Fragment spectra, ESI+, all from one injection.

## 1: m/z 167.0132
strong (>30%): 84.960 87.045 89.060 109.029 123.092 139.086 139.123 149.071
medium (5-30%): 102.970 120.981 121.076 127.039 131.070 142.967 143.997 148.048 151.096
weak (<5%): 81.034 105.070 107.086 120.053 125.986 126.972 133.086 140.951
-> Not annotated. Retention 263 s.

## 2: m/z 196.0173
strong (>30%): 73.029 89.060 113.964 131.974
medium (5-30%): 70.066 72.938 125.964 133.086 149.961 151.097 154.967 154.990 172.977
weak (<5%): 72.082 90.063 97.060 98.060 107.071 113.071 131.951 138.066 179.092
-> Reads as iron adduct ion (FeC6H10N3O+). Confidence 0.90. Retention 264 s.

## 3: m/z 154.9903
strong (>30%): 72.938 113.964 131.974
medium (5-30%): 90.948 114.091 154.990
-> Reads as inorganic or metal-containing ion. Confidence 0.80. Retention 270 s.

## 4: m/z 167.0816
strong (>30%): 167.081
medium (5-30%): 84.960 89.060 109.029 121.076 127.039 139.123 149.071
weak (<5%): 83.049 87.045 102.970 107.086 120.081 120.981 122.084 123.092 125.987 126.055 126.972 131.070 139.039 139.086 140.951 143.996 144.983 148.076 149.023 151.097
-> C8H11N2O2+; most likely C8H10N2O2 as [M+H]+. No structure assigned. Confidence 0.84. Retention 271 s.
Fragment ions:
- 83.049 C5H7O+
- 87.045 C4H7O2+
- 109.029 C6H5O2+
- 121.076 C7H9N2+
- 122.084 C7H10N2+•
- 123.092 C7H11N2+
- 126.055 C6H8NO2+
- 139.086 C7H11N2O+
- 149.071 C8H9N2O+
- 167.081 precursor

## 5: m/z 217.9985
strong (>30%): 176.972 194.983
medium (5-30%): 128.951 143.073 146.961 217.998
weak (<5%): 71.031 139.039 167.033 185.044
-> Reads as inorganic or metal-containing ion. Confidence 0.80. Retention 272 s.

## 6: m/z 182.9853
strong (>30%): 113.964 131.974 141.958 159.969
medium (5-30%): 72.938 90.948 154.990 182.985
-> Reads as inorganic or metal-containing ion. Confidence 0.80. Retention 274 s.

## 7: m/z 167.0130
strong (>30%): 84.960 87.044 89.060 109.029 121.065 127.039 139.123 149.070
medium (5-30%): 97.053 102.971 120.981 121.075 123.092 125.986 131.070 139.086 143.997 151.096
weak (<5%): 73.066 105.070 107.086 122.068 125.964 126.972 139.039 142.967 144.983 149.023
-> Unassigned. Retention 275 s.

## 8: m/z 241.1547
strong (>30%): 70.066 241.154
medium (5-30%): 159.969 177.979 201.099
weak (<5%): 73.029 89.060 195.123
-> C12H21N2O3+; most likely C12H20N2O3 as [M+H]+. No structure assigned. Confidence 0.72. Retention 275 s.
Fragment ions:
- 70.066 C4H8N+
- 73.029 C3H5O2+
- 241.154 precursor

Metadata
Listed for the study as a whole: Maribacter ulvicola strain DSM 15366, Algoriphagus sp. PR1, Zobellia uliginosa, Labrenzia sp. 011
Preparation in this study: Cultures in marine broth; SPE extraction eluted with 20, 50 and 100% methanol; analysed by high-resolution ESI LC-MS/MS.
Extract: SPE with methanol steps (20, 50, 100%)
Medium: marine broth
Project: SPE extracts of four marine bacteria cultured in marine broth
Tags: Marine bacteria
Repository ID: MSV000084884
